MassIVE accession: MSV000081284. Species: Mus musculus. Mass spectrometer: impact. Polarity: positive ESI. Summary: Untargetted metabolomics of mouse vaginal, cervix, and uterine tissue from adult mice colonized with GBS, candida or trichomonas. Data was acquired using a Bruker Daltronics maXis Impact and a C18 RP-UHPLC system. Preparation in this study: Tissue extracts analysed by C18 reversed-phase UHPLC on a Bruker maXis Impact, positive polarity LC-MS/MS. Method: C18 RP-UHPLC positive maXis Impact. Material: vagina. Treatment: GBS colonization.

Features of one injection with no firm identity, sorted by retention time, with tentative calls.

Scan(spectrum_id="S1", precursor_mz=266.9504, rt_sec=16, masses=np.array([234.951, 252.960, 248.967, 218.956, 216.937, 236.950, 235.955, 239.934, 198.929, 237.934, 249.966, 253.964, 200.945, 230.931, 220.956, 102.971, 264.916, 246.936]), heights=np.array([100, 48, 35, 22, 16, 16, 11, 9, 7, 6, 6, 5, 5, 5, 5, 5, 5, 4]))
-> Likely inorganic or metal-containing ion.

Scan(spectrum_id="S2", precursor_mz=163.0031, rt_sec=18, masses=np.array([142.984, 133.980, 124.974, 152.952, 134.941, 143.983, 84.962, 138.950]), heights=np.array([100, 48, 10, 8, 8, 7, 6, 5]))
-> Likely inorganic or metal-containing ion.

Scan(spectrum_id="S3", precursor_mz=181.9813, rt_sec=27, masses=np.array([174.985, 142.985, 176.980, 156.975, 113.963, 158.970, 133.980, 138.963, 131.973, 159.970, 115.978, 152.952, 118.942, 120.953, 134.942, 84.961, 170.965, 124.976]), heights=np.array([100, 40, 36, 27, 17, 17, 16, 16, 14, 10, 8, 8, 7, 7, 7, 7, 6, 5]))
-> Likely inorganic or metal-containing ion.

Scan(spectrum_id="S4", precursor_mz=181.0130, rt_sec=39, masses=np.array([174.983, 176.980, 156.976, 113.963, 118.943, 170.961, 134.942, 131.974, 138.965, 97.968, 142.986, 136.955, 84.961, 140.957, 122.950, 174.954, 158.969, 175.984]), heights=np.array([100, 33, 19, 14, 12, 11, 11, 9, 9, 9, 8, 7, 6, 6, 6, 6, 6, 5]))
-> Likely inorganic or metal-containing ion.

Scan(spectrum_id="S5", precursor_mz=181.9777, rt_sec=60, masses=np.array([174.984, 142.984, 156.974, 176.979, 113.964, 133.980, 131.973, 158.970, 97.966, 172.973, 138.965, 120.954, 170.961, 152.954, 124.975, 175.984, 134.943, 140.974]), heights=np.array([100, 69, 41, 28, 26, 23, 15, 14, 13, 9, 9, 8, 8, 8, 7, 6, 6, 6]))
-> Likely inorganic or metal-containing ion.

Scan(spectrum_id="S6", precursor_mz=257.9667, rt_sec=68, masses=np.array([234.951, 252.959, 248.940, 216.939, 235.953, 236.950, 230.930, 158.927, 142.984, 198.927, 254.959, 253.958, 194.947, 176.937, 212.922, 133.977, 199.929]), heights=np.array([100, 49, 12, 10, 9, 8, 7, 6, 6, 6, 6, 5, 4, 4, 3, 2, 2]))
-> Likely inorganic or metal-containing ion.

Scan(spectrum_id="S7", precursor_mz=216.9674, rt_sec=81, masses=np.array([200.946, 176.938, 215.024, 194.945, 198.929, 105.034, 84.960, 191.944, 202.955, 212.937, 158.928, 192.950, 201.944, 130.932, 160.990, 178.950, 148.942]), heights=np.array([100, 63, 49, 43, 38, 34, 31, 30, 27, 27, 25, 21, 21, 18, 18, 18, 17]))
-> Likely inorganic or metal-containing ion.

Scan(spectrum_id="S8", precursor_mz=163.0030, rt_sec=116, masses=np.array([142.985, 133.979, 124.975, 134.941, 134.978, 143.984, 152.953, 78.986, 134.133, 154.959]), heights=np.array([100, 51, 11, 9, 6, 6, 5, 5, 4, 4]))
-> Likely inorganic or metal-containing ion.
